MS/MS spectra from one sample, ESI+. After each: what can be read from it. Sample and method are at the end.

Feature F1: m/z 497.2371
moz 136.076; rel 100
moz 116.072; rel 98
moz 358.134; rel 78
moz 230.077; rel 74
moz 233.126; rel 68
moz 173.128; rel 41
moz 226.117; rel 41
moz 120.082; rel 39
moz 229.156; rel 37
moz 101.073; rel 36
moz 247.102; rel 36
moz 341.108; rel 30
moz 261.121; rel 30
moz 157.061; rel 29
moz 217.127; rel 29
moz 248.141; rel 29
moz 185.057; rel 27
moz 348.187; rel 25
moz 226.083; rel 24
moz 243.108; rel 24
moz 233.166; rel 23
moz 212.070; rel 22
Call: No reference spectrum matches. No confident formula. Mass differences fit C12H20O10 to 173.128. Small ions: 116.072 C5H10NO2+. Observed at 292 s.

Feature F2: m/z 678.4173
moz 244.129; rel 100
moz 239.175; rel 52
moz 211.180; rel 29; assignment C12H23N2O+
moz 336.227; rel 21
moz 440.248; rel 16
moz 169.134; rel 15; assignment C9H17N2O+
moz 245.132; rel 14
moz 147.077; rel 14; assignment C5H11N2O3+
moz 112.113; rel 10; assignment C7H14N+
moz 240.179; rel 9
moz 435.296; rel 8
moz 197.128; rel 8; assignment C10H17N2O2+
moz 227.104; rel 5
moz 436.299; rel 5
moz 342.236; rel 4
moz 337.232; rel 4
moz 183.149; rel 4; assignment C10H19N2O+
moz 183.185; rel 4
moz 212.185; rel 4
moz 211.143; rel 4
moz 407.299; rel 3
moz 441.249; rel 3
Call: Best ion formula, uncertain: C33H56N7O8+. Estimated probability 0.56. Observed at 293 s.

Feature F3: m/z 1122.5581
moz 1122.557; rel 100; assignment C55H77N11NaO13+ (precursor)
moz 1105.534; rel 9; assignment C55H74N10NaO13+ loss of NH3
moz 1106.530; rel 7; assignment C54H73N11NaO13+ loss of CH4
moz 594.319; rel 4
moz 1101.567; rel 2
moz 1107.550; rel 2
moz 1008.507; rel 2
moz 1033.545; rel 2
moz 1034.549; rel 2
moz 1102.586; rel 2
moz 638.345; rel 1
moz 609.323; rel 1
moz 1105.666; rel 1
moz 366.222; rel 1
moz 622.343; rel 1
moz 928.476; rel 1
moz 1009.510; rel 1
moz 365.215; rel 1
moz 617.300; rel 1
moz 1100.560; rel 1
moz 480.181; rel 1
moz 794.409; rel 1
Call: [M+Na]+ of C55H77N11O13; a weak lead is CCC(C)C(NC(=O)C1CCCN1C(=O)CNC(=O)C1CCCN1C(=O)C(Cc1ccccc1)NC(=O)C1CCCN1C(=O)C(Cc1ccc(O)cc1)NC(=O)C(N)C(C)C)C(=O)N1CCCC1C(=O)NC(CC(N)=O)C(=O)O or something close to it. Class: Carboxylic acids and derivatives. Another ion of the same compound would help confirm this. Estimated probability 0.54. Observed at 297 s.

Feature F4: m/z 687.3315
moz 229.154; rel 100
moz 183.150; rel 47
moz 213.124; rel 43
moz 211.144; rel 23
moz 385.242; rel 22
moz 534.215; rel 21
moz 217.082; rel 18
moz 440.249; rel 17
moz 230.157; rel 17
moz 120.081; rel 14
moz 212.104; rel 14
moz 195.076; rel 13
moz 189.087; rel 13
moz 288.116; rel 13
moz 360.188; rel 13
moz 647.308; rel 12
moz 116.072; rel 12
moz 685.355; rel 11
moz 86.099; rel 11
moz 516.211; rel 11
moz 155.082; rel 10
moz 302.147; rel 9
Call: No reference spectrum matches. No confident formula. Small ions: 116.072 C5H10NO2+. Observed at 298 s.

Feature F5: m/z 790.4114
moz 790.413; rel 100; assignment C41H56N7O9+ (precursor)
moz 383.228; rel 97
moz 229.155; rel 77; assignment C11H21N2O3+
moz 286.176; rel 31
moz 261.123; rel 28
moz 384.231; rel 25
moz 233.128; rel 21
moz 530.296; rel 18
moz 155.082; rel 16; assignment C7H11N2O2+
moz 408.189; rel 14
moz 120.081; rel 11; assignment C8H10N+
moz 245.127; rel 10
moz 217.133; rel 10; assignment C13H17N2O+
moz 136.076; rel 10; assignment C8H10NO+
moz 531.299; rel 9
moz 230.156; rel 8
moz 390.179; rel 8
moz 562.265; rel 8
moz 505.244; rel 7
moz 287.181; rel 7
moz 252.133; rel 7
moz 262.128; rel 6
Call: [M+H]+ of C41H55N7O9; probably CCC(C)C(NC(=O)C1CCCN1C(=O)CNC(=O)C1CCCN1C(=O)C(Cc1ccccc1)NC(=O)C1CCCN1C(=O)C(N)Cc1ccc(O)cc1)C(=O)O or a near isomer. Estimated probability 0.72. Observed at 299 s.
Candidates for C41H55N7O9 [M+H]+, with the chance of each: 0.72 CCC(C)C(NC(=O)C1CCCN1C(=O)CNC(=O)C1CCCN1C(=O)C(Cc1ccccc1)NC(=O)C1CCCN1C(=O)C(N)Cc1ccc(O)cc1)C(=O)O | 0.28 something else

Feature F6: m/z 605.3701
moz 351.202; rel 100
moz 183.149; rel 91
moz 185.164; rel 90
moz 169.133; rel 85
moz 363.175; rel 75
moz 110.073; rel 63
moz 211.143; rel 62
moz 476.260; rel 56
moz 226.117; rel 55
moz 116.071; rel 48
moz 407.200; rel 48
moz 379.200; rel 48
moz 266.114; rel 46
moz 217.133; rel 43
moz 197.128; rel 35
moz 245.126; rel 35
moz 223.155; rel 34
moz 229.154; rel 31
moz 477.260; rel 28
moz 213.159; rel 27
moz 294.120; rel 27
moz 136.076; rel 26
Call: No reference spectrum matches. No confident formula. Small ions: 116.071 C5H10NO2+. Observed at 300 s.

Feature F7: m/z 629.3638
moz 229.153; rel 100
moz 183.150; rel 94; assignment C10H19N2O+
moz 211.144; rel 78; assignment C11H19N2O2+
moz 155.080; rel 68
moz 328.222; rel 54
moz 127.087; rel 50; assignment C6H11N2O+
moz 192.114; rel 43; assignment C10H14N3O+
moz 518.258; rel 43; assignment C25H36N5O7+
moz 245.129; rel 39; assignment C14H17N2O2+
moz 120.082; rel 35; assignment C8H10N+
moz 284.136; rel 34; assignment C11H18N5O4+
moz 419.188; rel 31
moz 217.134; rel 29; assignment C13H17N2O+
moz 231.169; rel 26; assignment C11H23N2O3+
moz 110.074; rel 26
moz 254.145; rel 25; assignment C7H20N5O5+
moz 305.197; rel 24
moz 244.132; rel 23
moz 230.110; rel 23
moz 472.249; rel 21
moz 195.110; rel 21; assignment C5H15N4O4+
moz 184.153; rel 20
Call: [M+H]+ of C32H48N6O7; a weak lead is CCC(C)C(NC(=O)C1CCCN1C(=O)C(Cc1ccccc1)NC(=O)C1CCCN1C(=O)CN)C(=O)NC(C(=O)O)C(C)C or something close to it. Class: Polypeptides. A better scan would help confirm this. Estimated probability 0.51. Observed at 301 s.
Candidates for C32H48N6O7 [M+H]+, with the chance of each: 0.34 CCC(C)C(NC(=O)C1CCCN1C(=O)C(Cc1ccccc1)NC(=O)C1CCCN1C(=O)CN)C(=O)NC(C(=O)O)C(C)C | 0.06 CC(C)CC(NC(=O)C1CCCN1C(=O)C(Cc1ccccc1)NC(=O)C1CCCN1C(=O)CN)C(=O)NC(C(=O)O)C(C)C (in silico) | 0.60 something else

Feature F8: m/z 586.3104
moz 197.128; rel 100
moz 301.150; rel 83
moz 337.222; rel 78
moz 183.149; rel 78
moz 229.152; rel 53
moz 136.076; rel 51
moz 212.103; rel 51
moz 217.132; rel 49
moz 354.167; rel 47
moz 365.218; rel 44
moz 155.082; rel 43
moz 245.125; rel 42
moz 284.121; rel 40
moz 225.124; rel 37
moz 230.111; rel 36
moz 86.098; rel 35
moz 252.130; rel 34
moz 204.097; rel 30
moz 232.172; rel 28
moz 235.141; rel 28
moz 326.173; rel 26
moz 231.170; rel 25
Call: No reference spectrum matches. No confident formula. Small ions: 86.098 C5H12N+. Observed at 301 s.

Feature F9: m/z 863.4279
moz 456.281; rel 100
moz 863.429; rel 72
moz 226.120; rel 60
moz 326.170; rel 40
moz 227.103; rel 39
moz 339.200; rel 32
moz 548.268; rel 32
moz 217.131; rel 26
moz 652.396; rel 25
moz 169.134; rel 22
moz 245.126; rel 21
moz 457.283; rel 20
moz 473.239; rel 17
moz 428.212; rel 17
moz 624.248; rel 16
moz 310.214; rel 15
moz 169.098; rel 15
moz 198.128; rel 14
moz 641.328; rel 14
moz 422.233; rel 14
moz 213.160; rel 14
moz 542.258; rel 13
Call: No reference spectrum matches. No confident formula. Observed at 302 s.

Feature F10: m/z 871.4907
moz 344.181; rel 100
moz 588.301; rel 52
moz 227.103; rel 35
moz 871.488; rel 31; assignment C43H67N8O11+ (precursor)
moz 659.337; rel 25
moz 345.184; rel 24
moz 245.127; rel 22
moz 217.132; rel 21
moz 528.313; rel 20
moz 589.301; rel 19
moz 213.162; rel 18
moz 491.252; rel 14
moz 169.098; rel 14; assignment C8H13N2O2+
moz 660.335; rel 11
moz 284.197; rel 11
moz 316.163; rel 11
moz 185.164; rel 10
moz 590.297; rel 10
moz 199.107; rel 9
moz 229.119; rel 8
moz 215.136; rel 8
moz 500.322; rel 8
Call: Likely formula C43H66N8O11 ([M+H]+, ion C43H67N8O11+). Estimated probability 0.74. Observed at 304 s.

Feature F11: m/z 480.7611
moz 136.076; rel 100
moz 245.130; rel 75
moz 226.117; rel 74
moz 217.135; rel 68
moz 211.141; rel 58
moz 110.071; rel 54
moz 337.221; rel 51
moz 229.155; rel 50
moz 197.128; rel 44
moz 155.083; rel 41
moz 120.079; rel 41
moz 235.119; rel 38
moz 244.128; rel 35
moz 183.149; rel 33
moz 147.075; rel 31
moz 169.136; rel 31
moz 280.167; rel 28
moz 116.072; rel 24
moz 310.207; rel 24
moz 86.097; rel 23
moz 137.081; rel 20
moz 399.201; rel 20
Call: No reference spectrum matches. No confident formula. Small ions: 147.075 C5H11N2O3+, 116.072 C5H10NO2+, 86.097 C5H12N+. Observed at 305 s.

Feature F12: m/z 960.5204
moz 213.124; rel 100
moz 454.265; rel 54
moz 698.386; rel 30
moz 960.515; rel 27; assignment C49H70N9O11+ (precursor)
moz 453.241; rel 23
moz 699.375; rel 19
moz 215.137; rel 18
moz 217.131; rel 17; assignment C8H17N4O3+
moz 214.129; rel 16
moz 846.540; rel 14
moz 635.355; rel 13
moz 553.334; rel 13
moz 588.300; rel 13
moz 558.290; rel 13
moz 440.245; rel 12
moz 653.359; rel 12
moz 229.154; rel 11
moz 263.139; rel 11
moz 365.224; rel 10
moz 554.331; rel 10
moz 603.296; rel 10
moz 853.973; rel 10
Call: Likely formula C49H69N9O11 ([M+H]+, ion C49H70N9O11+). A better scan would help confirm this. Estimated probability 0.81. Observed at 306 s.

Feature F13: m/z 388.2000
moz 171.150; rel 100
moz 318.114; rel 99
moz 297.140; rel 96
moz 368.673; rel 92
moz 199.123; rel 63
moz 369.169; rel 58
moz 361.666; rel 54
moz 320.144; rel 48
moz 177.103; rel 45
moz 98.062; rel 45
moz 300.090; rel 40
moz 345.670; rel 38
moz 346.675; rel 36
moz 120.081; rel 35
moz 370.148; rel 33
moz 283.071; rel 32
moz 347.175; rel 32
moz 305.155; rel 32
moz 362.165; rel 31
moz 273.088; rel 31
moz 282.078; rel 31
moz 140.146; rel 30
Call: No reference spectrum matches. No confident formula. Mass differences fit C3H9NO2 to 297.140. Small ions: 98.062 C5H8NO+. Observed at 310 s.

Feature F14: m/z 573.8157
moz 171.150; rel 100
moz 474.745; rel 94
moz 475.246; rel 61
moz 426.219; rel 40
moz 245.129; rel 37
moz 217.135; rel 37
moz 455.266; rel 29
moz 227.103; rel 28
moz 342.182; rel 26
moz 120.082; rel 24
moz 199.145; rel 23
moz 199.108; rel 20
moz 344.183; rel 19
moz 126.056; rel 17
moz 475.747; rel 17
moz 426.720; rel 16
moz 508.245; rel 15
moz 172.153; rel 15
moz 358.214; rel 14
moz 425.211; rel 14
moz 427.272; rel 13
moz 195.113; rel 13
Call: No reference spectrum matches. No confident formula. Small ions: 120.082 C8H10N+. Observed at 311 s.

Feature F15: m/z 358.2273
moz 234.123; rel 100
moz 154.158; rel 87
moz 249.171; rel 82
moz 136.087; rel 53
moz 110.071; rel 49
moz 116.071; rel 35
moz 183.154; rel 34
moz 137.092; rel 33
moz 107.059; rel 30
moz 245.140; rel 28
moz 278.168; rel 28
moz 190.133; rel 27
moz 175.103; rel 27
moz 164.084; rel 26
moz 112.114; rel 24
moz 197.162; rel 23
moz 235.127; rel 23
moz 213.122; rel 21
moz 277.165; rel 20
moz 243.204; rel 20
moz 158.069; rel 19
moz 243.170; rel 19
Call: Best ion formula, uncertain: C21H29FN3O+. Some main peaks are unassigned, so the spectrum may be mixed. Observed at 313 s.

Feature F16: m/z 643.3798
moz 183.150; rel 100; assignment C10H19N2O+
moz 342.236; rel 84
moz 211.144; rel 57; assignment C11H19N2O2+
moz 155.082; rel 49; assignment C7H11N2O2+
moz 178.133; rel 27; assignment C10H16N3+
moz 127.088; rel 26; assignment C6H11N2O+
moz 284.137; rel 23; assignment C11H18N5O4+
moz 206.129; rel 22; assignment C11H16N3O+
moz 319.211; rel 20
moz 245.184; rel 19; assignment C12H25N2O3+
moz 217.134; rel 17; assignment C13H17N2O+
moz 120.082; rel 14; assignment C8H10N+
moz 184.152; rel 13
moz 244.129; rel 13; assignment C10H18N3O4+
moz 399.200; rel 13
moz 291.215; rel 12
moz 229.155; rel 11; assignment C11H21N2O3+
moz 371.207; rel 11
moz 343.238; rel 10
moz 302.149; rel 10
moz 643.379; rel 10; assignment C33H51N6O7+ (precursor)
moz 245.130; rel 10; assignment C14H17N2O2+
Call: [M+H]+ of C33H50N6O7; a weak lead is CCC(C)C(NC(=O)C1CCCN1C(=O)C(Cc1ccccc1)NC(=O)C1CCCN1C(=O)CN)C(=O)NC(CC(C)C)C(=O)O or something close to it. Class: Polypeptides. Estimated probability 0.51. Observed at 314 s.
Candidates for C33H50N6O7 [M+H]+, with the chance of each: 0.09 CCC(C)C(NC(=O)C(NC(=O)C1CCCN1C(=O)C(Cc1ccccc1)NC(=O)C1CCCN1C(=O)CN)C(C)CC)C(=O)O | 0.03 CCC(C)C(NC(=O)C1CCCN1C(=O)C(Cc1ccccc1)NC(=O)C1CCCN1C(=O)CN)C(=O)NC(CC(C)C)C(=O)O | 0.88 something else

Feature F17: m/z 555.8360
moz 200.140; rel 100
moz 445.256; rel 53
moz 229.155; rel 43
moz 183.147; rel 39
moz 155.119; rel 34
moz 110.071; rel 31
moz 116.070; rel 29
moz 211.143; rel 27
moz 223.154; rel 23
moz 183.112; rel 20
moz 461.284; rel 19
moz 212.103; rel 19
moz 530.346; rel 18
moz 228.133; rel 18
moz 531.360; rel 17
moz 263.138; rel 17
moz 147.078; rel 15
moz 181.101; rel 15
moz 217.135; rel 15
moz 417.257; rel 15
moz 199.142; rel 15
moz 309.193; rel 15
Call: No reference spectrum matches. No confident formula. Small ions: 116.070 C5H10NO2+. Observed at 315 s.

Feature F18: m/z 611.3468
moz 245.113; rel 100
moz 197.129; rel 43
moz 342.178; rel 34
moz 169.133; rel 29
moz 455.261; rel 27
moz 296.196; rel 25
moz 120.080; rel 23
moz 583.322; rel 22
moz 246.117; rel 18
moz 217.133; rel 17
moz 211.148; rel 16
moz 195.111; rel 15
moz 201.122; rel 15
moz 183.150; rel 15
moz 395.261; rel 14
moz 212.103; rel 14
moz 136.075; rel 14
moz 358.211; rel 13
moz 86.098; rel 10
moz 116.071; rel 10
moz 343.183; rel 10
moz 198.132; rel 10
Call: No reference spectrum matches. No confident formula. Mass differences fit C2H4 to 583.322. Small ions: 116.071 C5H10NO2+, 86.098 C5H12N+. Observed at 317 s.

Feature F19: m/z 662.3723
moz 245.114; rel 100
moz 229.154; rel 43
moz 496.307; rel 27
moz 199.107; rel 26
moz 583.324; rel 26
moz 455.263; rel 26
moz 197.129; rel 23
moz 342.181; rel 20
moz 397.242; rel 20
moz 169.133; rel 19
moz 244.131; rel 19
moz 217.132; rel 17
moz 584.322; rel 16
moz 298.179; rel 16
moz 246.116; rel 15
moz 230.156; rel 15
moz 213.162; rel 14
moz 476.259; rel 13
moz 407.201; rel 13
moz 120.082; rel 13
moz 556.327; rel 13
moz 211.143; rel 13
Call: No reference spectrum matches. No confident formula. Mass differences fit C6H6 to 584.322. Observed at 317 s.

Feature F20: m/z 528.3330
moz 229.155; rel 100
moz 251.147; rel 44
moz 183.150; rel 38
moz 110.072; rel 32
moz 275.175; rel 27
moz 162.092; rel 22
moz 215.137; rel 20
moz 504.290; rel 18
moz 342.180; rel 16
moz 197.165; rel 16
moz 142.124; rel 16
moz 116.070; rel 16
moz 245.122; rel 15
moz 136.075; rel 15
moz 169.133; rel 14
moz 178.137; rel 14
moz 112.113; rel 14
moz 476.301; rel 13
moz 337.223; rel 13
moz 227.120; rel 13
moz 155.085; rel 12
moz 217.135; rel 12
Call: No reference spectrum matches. No confident formula. Small ions: 116.070 C5H10NO2+, 112.113 C7H14N+. Observed at 321 s.

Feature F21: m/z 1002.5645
moz 383.228; rel 100
moz 1002.563; rel 40; assignment C52H76N9O11+ (precursor)
moz 627.349; rel 39
moz 628.353; rel 23
moz 229.155; rel 21
moz 790.413; rel 19
moz 384.232; rel 18
moz 136.076; rel 12; assignment C8H10NO+
moz 217.135; rel 11; assignment C13H17N2O+
moz 286.177; rel 11
moz 245.128; rel 11
moz 791.418; rel 8
moz 213.160; rel 8
moz 408.189; rel 8
moz 592.345; rel 8
moz 399.202; rel 7
moz 620.342; rel 6
moz 155.082; rel 6; assignment C7H11N2O2+
moz 774.414; rel 6
moz 376.218; rel 5
moz 185.167; rel 5; assignment C10H21N2O+
moz 530.298; rel 5
Call: Likely formula C52H75N9O11 ([M+H]+, ion C52H76N9O11+). Estimated probability 0.88. Observed at 323 s.

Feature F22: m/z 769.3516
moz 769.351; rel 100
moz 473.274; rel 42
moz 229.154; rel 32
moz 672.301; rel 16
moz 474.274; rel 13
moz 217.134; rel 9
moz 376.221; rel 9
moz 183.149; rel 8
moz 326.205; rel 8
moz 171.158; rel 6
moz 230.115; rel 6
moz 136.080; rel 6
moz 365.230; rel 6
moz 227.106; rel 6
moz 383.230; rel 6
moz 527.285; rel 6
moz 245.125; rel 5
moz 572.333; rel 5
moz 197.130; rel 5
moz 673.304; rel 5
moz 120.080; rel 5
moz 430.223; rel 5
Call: Likely formula C39H50N6O9 ([M+Na]+, ion C39H50N6NaO9+). Another ion of the same compound would help confirm this. Estimated probability 0.85. Observed at 324 s.

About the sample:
MS platform: maxis
Preparation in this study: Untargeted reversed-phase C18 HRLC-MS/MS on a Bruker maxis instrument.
Run details: run type: medium control; medium: CA-MHB
Study: UCSD U01 iARM Preliminary Metabolomics Untargeted RP-C18
Keywords: UCSD U01
